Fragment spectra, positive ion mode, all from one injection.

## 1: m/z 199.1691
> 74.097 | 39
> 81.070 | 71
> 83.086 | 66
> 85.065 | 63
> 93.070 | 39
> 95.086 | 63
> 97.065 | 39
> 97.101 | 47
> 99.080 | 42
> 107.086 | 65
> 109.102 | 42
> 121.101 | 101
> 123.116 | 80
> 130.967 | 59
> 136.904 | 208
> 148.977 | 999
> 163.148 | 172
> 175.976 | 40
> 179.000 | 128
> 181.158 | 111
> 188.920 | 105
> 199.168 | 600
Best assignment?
C12H23O2+; most likely C12H22O2 as [M+H]+. No structure assigned. Elutes at 47 s.

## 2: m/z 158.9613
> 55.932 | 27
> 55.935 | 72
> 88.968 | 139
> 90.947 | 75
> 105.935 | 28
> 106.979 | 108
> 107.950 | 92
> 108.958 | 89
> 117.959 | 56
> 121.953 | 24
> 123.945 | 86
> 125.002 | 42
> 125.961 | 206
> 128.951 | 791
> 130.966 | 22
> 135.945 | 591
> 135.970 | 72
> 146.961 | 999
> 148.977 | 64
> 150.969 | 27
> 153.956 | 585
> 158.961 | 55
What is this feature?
Likely inorganic or metal-containing ion. (p = 0.80). Elutes at 45 s.

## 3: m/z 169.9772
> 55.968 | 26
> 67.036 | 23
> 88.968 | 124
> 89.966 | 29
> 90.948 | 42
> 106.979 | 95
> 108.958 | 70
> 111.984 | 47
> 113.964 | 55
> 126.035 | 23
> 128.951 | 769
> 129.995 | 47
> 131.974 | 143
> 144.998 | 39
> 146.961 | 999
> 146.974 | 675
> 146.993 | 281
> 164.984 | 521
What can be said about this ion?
Likely inorganic or metal-containing ion. (p = 0.80). Elutes at 53 s.

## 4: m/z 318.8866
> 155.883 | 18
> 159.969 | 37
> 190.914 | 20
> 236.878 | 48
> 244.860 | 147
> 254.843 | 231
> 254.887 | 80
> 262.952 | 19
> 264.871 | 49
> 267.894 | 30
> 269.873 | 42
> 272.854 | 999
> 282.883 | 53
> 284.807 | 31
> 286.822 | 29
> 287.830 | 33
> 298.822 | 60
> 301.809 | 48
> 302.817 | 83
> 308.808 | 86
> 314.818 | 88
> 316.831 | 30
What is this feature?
Likely inorganic or metal-containing ion. (p = 0.80). Elutes at 44 s.

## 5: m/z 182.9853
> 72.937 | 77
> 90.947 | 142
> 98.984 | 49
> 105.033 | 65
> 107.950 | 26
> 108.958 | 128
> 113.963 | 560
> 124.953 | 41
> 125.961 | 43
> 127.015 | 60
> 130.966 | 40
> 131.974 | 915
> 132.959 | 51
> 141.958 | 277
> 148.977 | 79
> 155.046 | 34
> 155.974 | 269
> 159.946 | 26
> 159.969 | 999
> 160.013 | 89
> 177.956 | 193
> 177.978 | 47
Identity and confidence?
Likely inorganic or metal-containing ion. (p = 0.80). Elutes at 38 s.

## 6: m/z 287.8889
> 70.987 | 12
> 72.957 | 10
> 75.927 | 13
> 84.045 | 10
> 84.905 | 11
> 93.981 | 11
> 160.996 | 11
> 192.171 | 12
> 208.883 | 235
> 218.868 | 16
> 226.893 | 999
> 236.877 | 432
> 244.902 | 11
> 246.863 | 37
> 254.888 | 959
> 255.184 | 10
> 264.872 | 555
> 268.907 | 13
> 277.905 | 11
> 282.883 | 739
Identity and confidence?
Likely inorganic or metal-containing ion. (p = 0.80). Elutes at 42 s.

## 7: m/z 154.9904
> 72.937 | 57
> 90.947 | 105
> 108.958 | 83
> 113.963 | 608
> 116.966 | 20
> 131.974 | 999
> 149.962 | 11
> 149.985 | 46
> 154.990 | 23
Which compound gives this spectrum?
Likely inorganic or metal-containing ion. (p = 0.80). Elutes at 38 s.

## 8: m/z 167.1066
> 69.045 | 27
> 81.033 | 85 C5H5O+
> 93.070 | 34 C7H9+
> 97.065 | 34 C6H9O+
> 107.085 | 94 C8H11+
> 109.065 | 43 C7H9O+
> 111.080 | 47 C7H11O+
> 121.065 | 72 C8H9O+
> 121.101 | 65 C9H13+
> 125.060 | 48 C7H9O2+
> 125.096 | 59 C8H13O+
> 129.986 | 27
> 131.086 | 28 C10H11+
> 139.076 | 50 C8H11O2+
> 142.967 | 48
> 143.967 | 112
> 144.002 | 171
> 149.060 | 70
> 149.096 | 207 C10H13O+
> 149.132 | 82
> 149.941 | 29
> 167.107 | 999 precursor
What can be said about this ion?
C10H15O2+; most likely C10H14O2 as [M+H]+. No structure assigned. (p = 0.72). Elutes at 51 s.
Ranked candidates for C10H14O2 [M+H]+: Camphorquinone, CC12CCC(C(=O)C1=O)C2(C)C, p=6%; C=C(C)C1CC(=O)C2(C)OC2C1, p=4%; other, p=90%

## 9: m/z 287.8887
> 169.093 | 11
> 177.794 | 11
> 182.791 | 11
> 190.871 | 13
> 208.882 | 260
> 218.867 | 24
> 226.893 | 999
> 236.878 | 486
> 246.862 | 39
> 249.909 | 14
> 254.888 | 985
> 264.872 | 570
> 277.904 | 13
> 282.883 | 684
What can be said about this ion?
Likely inorganic or metal-containing ion. (p = 0.80). Elutes at 43 s.

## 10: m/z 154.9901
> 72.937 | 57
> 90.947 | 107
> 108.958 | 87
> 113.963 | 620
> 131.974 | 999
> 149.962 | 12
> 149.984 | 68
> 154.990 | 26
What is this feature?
Likely inorganic or metal-containing ion. (p = 0.80). Elutes at 53 s.

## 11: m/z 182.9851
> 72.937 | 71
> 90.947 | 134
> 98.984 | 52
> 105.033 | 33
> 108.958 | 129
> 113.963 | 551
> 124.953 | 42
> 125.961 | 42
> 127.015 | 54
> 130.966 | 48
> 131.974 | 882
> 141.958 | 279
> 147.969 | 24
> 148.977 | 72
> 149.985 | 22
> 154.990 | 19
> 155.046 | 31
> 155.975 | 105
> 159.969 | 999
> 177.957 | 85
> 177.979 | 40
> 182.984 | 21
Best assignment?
Likely inorganic or metal-containing ion. (p = 0.80). Elutes at 50 s.

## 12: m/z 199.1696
> 54.017 | 51
> 68.090 | 42
> 81.070 | 123 C6H9+
> 83.085 | 47 C6H11+
> 93.069 | 75 C7H9+
> 95.085 | 84 C7H11+
> 97.101 | 75 C7H13+
> 105.104 | 45
> 107.085 | 106 C8H11+
> 112.076 | 42
> 119.883 | 46
> 121.101 | 90 C9H13+
> 123.116 | 102 C9H15+
> 133.131 | 47
> 136.904 | 164
> 158.089 | 50
> 163.148 | 150 C12H19+
> 164.812 | 54
> 181.158 | 167 C12H21O+
> 188.920 | 90
> 190.136 | 44
> 199.169 | 999 precursor
What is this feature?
C12H23O2+; most likely C12H22O2 as [M+H]+. No structure assigned. This scan alone may not settle the call. (p = 0.76). Elutes at 36 s.

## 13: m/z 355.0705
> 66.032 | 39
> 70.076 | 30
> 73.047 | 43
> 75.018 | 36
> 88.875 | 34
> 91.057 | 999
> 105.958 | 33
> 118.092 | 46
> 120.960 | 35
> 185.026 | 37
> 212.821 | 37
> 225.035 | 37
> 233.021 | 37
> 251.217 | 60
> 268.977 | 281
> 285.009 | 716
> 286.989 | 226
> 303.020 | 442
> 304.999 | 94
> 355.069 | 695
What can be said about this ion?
Likely siloxane background ion. This scan alone may not settle the call. (p = 0.87). Elutes at 15 s.

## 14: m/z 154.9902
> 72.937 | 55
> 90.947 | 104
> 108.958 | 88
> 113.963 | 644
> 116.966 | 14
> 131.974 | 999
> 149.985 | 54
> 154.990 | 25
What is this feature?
Likely inorganic or metal-containing ion. (p = 0.80). Elutes at 39 s.

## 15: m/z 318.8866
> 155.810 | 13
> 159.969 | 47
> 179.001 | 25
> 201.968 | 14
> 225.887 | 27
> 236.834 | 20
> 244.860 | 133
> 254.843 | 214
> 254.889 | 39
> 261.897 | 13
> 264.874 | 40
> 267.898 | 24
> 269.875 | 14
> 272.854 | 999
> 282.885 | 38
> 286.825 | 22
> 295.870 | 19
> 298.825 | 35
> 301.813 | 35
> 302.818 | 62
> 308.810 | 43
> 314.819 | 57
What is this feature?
Likely inorganic or metal-containing ion. (p = 0.80). Elutes at 42 s.

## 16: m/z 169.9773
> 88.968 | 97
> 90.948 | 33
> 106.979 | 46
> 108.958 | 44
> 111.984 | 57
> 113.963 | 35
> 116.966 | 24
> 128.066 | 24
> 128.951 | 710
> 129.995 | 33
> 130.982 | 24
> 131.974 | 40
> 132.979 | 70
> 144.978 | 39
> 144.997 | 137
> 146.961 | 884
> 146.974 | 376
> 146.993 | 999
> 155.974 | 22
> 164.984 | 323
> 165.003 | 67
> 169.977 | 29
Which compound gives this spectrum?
Likely inorganic or metal-containing ion. This scan alone may not settle the call. (p = 0.78). Elutes at 40 s.

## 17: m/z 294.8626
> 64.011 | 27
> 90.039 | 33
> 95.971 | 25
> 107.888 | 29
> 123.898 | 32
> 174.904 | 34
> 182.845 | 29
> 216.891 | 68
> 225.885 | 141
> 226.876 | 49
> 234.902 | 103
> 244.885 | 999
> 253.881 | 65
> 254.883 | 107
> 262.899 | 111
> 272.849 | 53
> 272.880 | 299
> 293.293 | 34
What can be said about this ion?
Likely inorganic or metal-containing ion. (p = 0.80). Elutes at 48 s.

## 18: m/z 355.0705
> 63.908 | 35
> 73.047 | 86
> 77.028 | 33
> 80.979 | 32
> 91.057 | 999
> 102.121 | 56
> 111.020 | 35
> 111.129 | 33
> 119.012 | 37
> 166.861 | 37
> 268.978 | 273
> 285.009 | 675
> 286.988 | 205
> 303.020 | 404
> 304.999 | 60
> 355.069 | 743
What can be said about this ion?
Likely siloxane background ion. This scan alone may not settle the call. (p = 0.92). Elutes at 3 s.

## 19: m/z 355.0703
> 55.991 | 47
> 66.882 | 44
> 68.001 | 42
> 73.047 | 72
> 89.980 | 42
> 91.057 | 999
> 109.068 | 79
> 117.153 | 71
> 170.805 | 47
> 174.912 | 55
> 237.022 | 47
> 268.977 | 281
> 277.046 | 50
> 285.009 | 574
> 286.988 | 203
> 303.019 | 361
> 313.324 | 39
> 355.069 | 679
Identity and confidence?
Likely siloxane background ion. (p = 0.95). Elutes at 26 s.

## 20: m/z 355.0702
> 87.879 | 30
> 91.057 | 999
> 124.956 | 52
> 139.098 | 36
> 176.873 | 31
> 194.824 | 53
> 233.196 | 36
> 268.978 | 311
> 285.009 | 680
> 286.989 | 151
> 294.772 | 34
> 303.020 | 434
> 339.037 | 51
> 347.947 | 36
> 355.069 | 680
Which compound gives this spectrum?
Likely siloxane background ion. This scan alone may not settle the call. (p = 0.93). Elutes at 14 s.

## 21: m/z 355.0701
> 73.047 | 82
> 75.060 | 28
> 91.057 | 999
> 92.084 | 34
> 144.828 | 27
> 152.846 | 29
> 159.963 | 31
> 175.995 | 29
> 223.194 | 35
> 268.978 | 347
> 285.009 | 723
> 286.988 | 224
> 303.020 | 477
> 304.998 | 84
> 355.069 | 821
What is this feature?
Likely siloxane background ion. This scan alone may not settle the call. (p = 0.91). Elutes at 1 s.

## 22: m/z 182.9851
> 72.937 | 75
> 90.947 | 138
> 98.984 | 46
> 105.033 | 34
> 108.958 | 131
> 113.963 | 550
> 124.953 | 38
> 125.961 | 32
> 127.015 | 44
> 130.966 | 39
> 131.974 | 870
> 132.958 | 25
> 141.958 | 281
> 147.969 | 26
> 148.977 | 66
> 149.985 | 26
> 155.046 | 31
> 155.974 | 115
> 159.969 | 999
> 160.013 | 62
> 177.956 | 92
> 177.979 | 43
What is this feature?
Likely inorganic or metal-containing ion. (p = 0.80). Elutes at 40 s.

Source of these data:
Mass spectrometer: LTQ Orbitrap Elite
Run details: run type: pooled QC
Dataset: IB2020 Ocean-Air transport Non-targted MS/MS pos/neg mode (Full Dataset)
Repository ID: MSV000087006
